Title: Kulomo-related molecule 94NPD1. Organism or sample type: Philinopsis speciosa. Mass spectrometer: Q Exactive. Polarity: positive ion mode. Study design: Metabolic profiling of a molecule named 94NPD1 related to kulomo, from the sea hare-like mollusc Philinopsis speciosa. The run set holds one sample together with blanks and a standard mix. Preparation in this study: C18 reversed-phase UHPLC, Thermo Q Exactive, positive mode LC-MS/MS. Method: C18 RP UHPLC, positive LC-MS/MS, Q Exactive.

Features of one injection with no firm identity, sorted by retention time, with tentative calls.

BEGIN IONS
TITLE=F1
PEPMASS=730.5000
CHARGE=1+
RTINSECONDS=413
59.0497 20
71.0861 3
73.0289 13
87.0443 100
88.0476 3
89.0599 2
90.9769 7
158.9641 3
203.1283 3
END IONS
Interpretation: Low-mass fragments fit 87.0443 C4H7O2+, 73.0289 C3H5O2+, 59.0497 C3H7O+.

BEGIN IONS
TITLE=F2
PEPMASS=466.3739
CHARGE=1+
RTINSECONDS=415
57.0705 33 C4H9+
64.9779 11
71.0861 33 C5H11+
73.0288 69 C3H5O2+
85.1013 36 C6H13+
87.0443 9 C4H7O2+
89.0599 100
90.9767 59
133.0861 67
151.0966 10 C6H15O4+
162.9981 18
177.1123 7
230.9855 7
239.1494 60 C10H23O6+
END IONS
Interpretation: Likely formula C24H48O7 ([M+NH4]+, ion C24H52NO7+). Class: Carboxylic acids and derivatives. (p = 0.87).
Structure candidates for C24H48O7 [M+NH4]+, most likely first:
  CCCCCCCCCCCCCC(=O)OCCOCCOCCOCCOCCO, p=0.07
  CCCCCCCCCCCCCOCCOCCOCCOCCOCCOC=O (in silico), p=0.07
  CCCCCCCCCCCCOCCOCCOCCOCCOCCOC(C)=O, p=0.04
  something else, p=0.82

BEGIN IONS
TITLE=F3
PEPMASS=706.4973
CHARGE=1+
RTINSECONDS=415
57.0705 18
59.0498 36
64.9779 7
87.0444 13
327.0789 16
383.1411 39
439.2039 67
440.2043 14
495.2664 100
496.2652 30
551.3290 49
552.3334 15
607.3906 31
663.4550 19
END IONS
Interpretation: Low-mass fragments fit 87.0444 C4H7O2+, 59.0498 C3H7O+, 57.0705 C4H9+.

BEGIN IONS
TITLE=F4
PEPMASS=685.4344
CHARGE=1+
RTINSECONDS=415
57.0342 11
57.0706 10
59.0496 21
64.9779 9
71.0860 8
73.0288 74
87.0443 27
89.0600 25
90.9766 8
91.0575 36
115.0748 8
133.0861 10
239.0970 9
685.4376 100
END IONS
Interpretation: Ion formula probably C42H63NaO4P+. This ion alone may not settle the call.

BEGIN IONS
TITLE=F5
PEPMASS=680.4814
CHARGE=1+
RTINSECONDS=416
57.0705 18 C4H9+
59.0497 20 C3H7O+
87.0443 24
327.0782 12
383.1418 30 C22H24O4P+
439.2039 50 C26H32O4P+
440.2072 19
495.2668 100 C30H40O4P+
496.2701 37
551.3292 39 C34H48O4P+
552.3323 16
607.3932 28 C38H56O4P+
608.3951 14
663.4538 16 C42H64O4P+
END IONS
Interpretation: Likely Tris(2,4-di-tert-butylphenyl)phosphate, CC(C)(C)c1ccc(OP(=O)(Oc2ccc(C(C)(C)C)cc2C(C)(C)C)Oc2ccc(C(C)(C)C)cc2C(C)(C)C)c(C(C)(C)C)c1 (C42H63O4P, [M+NH4]+). Class: Organic phosphoric acids and derivatives. (p = 0.77).
Structure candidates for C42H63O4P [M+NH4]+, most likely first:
  Tris(2,4-di-tert-butylphenyl)phosphate, CC(C)(C)c1ccc(OP(=O)(Oc2ccc(C(C)(C)C)cc2C(C)(C)C)Oc2ccc(C(C)(C)C)cc2C(C)(C)C)c(C(C)(C)C)c1, p=0.77
  something else, p=0.23

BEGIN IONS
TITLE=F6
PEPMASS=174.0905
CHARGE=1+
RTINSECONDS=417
65.0266 4
82.0528 26
90.9767 5
92.0370 10
93.0447 16
94.0527 11
95.0605 12
107.9669 24
111.0553 4
133.0635 23 C9H9O+
134.0716 47
135.0031 4
135.0793 100 C9H11O+
174.0908 33 C11H12NO+ precursor
END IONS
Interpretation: Ion formula probably C11H12NO+. (p = 0.76)

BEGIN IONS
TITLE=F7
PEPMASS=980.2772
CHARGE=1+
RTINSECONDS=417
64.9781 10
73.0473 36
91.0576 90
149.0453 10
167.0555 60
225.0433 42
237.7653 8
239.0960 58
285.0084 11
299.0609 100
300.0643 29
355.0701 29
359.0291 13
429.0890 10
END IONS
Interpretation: Reads as siloxane background ion. (p = 0.95)

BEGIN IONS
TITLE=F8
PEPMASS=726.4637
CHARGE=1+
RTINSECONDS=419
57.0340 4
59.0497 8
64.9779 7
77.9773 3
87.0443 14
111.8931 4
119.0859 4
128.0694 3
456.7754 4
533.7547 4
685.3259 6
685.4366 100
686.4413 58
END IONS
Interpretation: Low-mass fragments fit 87.0443 C4H7O2+, 59.0497 C3H7O+. Tentative formulas, best first: C35H68NO14+ (score 0.34, explains 70%).
